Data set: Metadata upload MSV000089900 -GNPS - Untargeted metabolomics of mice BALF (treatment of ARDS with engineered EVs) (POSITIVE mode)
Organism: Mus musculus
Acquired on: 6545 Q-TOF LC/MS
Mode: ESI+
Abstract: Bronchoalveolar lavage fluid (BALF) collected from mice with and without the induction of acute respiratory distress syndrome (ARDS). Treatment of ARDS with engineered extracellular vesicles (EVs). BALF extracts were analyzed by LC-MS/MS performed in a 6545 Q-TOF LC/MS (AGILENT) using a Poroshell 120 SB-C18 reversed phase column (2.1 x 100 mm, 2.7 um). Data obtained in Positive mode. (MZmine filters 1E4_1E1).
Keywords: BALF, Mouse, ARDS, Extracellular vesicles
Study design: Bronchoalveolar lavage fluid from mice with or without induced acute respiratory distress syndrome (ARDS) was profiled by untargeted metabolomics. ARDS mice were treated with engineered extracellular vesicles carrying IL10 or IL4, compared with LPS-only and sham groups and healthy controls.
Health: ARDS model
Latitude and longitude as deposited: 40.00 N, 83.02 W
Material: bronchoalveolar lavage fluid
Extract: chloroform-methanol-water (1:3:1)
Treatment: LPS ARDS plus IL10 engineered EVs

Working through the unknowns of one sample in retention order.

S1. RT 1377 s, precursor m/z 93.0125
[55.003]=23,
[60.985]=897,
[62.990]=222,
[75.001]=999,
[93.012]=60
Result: CH5N2OS+; most likely CH4N2OS as [M+H]+. No structure assigned. Confidence 0.84.
Ranked candidates for CH4N2OS [M+H]+: hydroxythiourea, NC(=S)NO, p=0.07; diazenyl-methyl-oxidosulfanium, C[S+]([O-])N=N, p=0.07; hydroxy (1E)-N-aminomethanimidothioate, NN=CSO, p=0.04; hydroxy carbamimidothioate, N=C(N)SO, p=0.03; methoxysulfanyldiazene, COSN=N, p=0.03; other, p=0.76

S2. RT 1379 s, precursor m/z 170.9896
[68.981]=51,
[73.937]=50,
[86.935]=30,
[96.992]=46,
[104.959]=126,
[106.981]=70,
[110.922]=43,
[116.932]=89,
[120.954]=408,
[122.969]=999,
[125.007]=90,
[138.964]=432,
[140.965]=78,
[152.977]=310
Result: Likely inorganic or metal-containing ion. Confidence 0.80.

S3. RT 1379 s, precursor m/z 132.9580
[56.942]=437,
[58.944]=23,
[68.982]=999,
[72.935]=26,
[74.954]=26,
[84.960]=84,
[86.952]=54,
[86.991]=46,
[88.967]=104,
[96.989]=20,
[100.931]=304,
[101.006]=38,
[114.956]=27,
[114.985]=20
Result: Likely inorganic or metal-containing ion. Confidence 0.80.

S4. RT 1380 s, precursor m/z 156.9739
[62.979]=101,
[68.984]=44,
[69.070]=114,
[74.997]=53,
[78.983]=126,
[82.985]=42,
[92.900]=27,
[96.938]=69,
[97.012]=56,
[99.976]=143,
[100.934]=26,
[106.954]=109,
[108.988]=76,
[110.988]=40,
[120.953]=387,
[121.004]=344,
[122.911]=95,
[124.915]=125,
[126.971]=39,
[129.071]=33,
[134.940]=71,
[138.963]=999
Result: Likely inorganic or metal-containing ion. This scan alone may not settle the call. Confidence 0.78.

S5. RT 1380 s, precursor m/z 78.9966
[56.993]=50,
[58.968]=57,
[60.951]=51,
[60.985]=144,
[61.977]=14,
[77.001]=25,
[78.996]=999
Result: Likely inorganic or metal-containing ion. This scan alone may not settle the call. Confidence 0.77.

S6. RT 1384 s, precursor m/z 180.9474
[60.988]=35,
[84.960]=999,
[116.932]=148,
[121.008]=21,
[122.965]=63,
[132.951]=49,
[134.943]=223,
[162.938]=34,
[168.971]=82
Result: Likely inorganic or metal-containing ion. Confidence 0.80.

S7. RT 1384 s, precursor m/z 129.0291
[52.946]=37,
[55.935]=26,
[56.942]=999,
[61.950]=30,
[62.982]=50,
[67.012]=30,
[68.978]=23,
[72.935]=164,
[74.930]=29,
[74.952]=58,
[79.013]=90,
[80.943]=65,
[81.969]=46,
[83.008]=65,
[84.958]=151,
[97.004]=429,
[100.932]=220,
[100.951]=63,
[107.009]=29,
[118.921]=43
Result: Likely inorganic or metal-containing ion. This scan alone may not settle the call. Confidence 0.71.

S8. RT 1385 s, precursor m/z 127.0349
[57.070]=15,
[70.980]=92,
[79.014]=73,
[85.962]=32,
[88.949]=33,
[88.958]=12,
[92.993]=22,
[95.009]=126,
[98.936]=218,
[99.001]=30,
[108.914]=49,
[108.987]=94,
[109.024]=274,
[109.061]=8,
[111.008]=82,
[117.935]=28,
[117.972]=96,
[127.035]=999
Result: Likely magnesium adduct ion: MgC3H7N2O2+. This scan alone may not settle the call. Confidence 0.61.

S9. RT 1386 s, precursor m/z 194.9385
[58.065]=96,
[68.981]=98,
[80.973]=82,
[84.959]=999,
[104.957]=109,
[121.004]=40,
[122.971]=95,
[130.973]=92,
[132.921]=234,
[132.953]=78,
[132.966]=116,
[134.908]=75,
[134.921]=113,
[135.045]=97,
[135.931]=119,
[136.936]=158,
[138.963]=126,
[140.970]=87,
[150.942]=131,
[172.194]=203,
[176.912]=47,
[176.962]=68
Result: Likely inorganic or metal-containing ion. This scan alone may not settle the call. Confidence 0.78.

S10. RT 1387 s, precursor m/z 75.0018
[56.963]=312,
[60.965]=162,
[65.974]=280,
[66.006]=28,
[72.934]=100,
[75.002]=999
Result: Likely inorganic or metal-containing ion. This scan alone may not settle the call. Confidence 0.75.

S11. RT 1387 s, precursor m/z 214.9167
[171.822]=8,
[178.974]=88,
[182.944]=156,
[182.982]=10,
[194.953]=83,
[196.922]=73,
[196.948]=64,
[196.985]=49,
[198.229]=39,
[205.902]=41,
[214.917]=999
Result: Likely inorganic or metal-containing ion. This scan alone may not settle the call. Confidence 0.78.

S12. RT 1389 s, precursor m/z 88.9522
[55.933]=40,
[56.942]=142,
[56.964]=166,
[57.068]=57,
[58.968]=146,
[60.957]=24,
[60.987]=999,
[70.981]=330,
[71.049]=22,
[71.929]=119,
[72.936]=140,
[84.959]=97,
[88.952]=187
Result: Likely inorganic or metal-containing ion. Confidence 0.80.

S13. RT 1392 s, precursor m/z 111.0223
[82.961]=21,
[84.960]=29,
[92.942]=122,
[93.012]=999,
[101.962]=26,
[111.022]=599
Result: CH7N2O2S+; most likely CH6N2O2S as [M+H]+. No structure assigned. Confidence 0.81.

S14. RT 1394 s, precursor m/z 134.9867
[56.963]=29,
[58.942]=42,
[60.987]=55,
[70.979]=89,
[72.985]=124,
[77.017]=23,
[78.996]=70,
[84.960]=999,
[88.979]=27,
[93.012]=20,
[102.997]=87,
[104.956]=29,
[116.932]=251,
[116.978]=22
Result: Likely inorganic or metal-containing ion. Confidence 0.80.

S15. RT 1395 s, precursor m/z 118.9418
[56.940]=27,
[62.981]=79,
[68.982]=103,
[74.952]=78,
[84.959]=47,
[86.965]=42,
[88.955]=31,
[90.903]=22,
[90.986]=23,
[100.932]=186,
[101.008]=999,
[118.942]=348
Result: Likely inorganic or metal-containing ion. Confidence 0.80.

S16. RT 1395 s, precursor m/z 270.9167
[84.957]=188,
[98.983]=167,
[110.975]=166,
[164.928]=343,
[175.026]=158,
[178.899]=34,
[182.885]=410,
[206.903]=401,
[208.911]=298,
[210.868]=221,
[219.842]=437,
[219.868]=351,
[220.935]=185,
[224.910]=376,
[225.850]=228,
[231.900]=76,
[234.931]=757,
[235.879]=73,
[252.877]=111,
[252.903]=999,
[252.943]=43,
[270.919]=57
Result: Likely inorganic or metal-containing ion. This scan alone may not settle the call. Confidence 0.78.

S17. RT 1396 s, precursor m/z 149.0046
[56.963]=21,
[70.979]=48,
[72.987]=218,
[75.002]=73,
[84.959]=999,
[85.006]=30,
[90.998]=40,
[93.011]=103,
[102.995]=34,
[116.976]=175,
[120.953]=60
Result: Likely inorganic or metal-containing ion. Confidence 0.80.

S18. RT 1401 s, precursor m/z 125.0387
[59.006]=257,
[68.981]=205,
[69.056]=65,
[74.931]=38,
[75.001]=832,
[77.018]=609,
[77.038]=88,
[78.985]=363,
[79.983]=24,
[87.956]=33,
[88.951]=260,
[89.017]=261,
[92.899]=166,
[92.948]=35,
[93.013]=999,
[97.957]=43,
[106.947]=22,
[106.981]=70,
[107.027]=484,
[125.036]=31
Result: Likely aluminium adduct ion: AlC2H10O4+. Confidence 0.68.

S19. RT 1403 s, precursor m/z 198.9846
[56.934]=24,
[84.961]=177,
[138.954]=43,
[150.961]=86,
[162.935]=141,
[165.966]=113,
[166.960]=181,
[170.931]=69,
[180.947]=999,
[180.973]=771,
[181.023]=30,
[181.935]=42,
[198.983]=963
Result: Likely inorganic or metal-containing ion. Confidence 0.80.

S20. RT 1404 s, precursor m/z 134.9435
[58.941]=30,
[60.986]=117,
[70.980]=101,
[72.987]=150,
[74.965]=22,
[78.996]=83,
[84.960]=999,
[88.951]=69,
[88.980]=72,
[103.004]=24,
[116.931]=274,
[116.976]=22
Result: Likely inorganic or metal-containing ion. Confidence 0.80.

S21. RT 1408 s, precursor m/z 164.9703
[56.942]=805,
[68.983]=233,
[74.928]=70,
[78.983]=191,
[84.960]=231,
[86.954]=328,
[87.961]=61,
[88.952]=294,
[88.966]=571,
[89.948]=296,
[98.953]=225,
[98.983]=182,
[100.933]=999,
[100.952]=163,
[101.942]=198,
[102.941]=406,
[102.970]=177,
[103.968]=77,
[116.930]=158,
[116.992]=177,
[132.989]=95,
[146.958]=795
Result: Likely inorganic or metal-containing ion. Confidence 0.80.

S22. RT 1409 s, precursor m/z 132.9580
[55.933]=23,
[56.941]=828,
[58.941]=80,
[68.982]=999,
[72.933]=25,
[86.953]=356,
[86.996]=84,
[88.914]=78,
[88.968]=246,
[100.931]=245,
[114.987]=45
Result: Likely inorganic or metal-containing ion. Confidence 0.80.
